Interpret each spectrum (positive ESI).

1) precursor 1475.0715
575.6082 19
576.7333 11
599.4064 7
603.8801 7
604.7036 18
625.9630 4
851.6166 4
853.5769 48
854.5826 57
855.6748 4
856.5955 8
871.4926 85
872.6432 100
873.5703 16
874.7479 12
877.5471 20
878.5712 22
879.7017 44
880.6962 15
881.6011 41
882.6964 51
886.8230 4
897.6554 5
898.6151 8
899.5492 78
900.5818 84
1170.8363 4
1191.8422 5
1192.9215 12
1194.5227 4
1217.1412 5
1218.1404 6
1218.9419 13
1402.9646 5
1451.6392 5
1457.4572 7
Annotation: Best ion formula, uncertain: C81H154NO17P2+. This scan alone may not settle the call. Some main peaks are unassigned, so the spectrum may be mixed. tR 25.9 min.

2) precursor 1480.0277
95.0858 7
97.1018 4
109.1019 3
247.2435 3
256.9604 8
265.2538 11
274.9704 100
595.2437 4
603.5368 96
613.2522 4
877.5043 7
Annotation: Ion C81H150NaO17P2+, likely [M+Na]+ of C81H150O17P2; structure open. Class: Glycerophospholipids. tR 25.9 min.
Peaks: 274.9704 = C3H10NaO9P2+ | 265.2538 = C18H33O+ | 256.9604 = C3H8NaO8P2+ | 95.0858 = C7H11+

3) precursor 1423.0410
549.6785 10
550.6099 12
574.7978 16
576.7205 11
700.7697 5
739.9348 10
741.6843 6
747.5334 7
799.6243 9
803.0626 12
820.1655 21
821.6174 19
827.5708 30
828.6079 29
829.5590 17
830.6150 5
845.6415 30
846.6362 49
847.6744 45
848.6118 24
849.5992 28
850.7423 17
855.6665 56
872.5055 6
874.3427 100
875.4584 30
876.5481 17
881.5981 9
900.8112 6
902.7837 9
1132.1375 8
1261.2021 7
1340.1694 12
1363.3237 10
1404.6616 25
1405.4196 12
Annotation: Best ion formula, uncertain: C77H150NO17P2+. Some main peaks are unassigned, so the spectrum may be mixed. tR 25.9 min.

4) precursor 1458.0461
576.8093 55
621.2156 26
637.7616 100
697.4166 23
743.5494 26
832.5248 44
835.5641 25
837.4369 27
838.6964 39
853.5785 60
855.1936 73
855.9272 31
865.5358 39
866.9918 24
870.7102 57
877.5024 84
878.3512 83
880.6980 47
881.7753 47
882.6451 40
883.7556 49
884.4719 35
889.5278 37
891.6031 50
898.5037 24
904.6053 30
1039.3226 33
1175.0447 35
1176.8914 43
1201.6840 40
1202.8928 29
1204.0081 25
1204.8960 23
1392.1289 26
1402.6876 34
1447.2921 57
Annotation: Best ion formula, uncertain: C81H151O17P2+. Another ion of the same compound would help confirm this. Some main peaks are unassigned, so the spectrum may be mixed. tR 26.0 min.

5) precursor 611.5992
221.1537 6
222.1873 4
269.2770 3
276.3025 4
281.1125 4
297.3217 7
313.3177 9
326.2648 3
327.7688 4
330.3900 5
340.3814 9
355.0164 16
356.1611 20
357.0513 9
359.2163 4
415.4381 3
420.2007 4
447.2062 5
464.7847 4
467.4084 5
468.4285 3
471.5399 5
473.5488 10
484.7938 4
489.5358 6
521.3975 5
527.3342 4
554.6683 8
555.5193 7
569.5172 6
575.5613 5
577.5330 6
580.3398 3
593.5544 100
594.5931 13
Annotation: The ion is C39H79O4+. This scan alone may not settle the call. Some main peaks are unassigned, so the spectrum may be mixed. tR 26.0 min.

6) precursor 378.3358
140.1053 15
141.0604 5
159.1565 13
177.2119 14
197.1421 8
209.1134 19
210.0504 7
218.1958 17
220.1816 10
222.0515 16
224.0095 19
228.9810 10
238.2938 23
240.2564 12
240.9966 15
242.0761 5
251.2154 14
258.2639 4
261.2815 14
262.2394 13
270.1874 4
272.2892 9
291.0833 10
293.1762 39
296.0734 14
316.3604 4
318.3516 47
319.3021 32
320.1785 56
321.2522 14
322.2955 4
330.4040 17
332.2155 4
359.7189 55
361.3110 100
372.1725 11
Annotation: Best ion formula, uncertain: C22H45NNaO2+. Another ion of the same compound would help confirm this. Some main peaks are unassigned, so the spectrum may be mixed. tR 26.2 min.

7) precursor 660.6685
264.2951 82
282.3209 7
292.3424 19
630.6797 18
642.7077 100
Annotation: The ion is C44H86NO2+. This scan alone may not settle the call. Some main peaks are unassigned, so the spectrum may be mixed. tR 26.2 min.

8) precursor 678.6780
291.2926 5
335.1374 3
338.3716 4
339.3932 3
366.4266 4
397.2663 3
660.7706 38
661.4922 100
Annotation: Best ion formula, uncertain: C44H88NO3+. This scan alone may not settle the call. Some main peaks are unassigned, so the spectrum may be mixed. tR 26.2 min.

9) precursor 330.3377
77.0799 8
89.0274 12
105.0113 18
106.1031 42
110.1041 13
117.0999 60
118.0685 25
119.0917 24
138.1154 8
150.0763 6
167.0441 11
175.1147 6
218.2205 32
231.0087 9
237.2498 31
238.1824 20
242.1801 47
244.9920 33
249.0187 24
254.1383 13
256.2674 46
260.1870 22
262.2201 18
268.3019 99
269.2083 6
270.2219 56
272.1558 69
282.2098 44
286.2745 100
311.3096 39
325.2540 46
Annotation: The ion is C20H44NO2+. Some main peaks are unassigned, so the spectrum may be mixed. tR 26.2 min.

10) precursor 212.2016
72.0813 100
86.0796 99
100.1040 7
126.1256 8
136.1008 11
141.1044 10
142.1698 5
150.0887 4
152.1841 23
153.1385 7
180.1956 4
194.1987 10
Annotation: Best ion formula, uncertain: C13H26NO+. Some main peaks are unassigned, so the spectrum may be mixed. tR 26.2 min.

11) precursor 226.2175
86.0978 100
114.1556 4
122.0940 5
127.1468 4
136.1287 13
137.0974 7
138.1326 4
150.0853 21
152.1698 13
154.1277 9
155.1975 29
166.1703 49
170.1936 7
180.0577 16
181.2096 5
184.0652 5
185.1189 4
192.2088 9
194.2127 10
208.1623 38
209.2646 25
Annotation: Best ion formula, uncertain: C14H28NO+. This scan alone may not settle the call. Some main peaks are unassigned, so the spectrum may be mixed. tR 26.4 min.

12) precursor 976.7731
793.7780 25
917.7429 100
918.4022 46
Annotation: Best ion formula, uncertain: C56H108NNaO8P+. This scan alone may not settle the call. tR 26.5 min.

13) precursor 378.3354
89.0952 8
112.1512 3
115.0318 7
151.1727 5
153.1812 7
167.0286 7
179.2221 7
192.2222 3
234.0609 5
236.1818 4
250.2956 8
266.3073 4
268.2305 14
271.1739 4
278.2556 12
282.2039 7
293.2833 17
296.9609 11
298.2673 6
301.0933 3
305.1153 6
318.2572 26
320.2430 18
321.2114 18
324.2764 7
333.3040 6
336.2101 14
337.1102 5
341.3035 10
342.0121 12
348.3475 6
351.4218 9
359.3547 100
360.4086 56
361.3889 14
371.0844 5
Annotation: Best ion formula, uncertain: C22H45NNaO2+. Another ion of the same compound would help confirm this. Some main peaks are unassigned, so the spectrum may be mixed. tR 26.5 min.

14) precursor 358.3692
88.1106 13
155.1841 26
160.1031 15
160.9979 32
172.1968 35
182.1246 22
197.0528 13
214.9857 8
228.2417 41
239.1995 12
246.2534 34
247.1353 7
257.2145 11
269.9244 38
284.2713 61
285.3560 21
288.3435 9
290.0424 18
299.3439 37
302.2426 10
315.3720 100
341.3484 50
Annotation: The ion is C22H48NO2+. tR 26.7 min.

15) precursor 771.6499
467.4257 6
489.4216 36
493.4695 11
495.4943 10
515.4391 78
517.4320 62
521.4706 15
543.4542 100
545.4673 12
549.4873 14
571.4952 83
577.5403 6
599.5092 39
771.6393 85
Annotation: The ion is C47H88NaO6+. Another ion of the same compound would help confirm this. tR 26.7 min.

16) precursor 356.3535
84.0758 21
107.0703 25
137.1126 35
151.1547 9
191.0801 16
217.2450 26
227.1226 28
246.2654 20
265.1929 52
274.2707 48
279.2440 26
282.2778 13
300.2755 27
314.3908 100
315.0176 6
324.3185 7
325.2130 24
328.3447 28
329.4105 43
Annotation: The ion is C22H46NO2+. Some main peaks are unassigned, so the spectrum may be mixed. tR 26.8 min.

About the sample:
Organism or sample type: Homo sapiens
Acquired on: LTQ Orbitrap Velos
Strain: HEK293T
Material: cells
Treatment: viral protein S plasmid
Time: 48 h
Data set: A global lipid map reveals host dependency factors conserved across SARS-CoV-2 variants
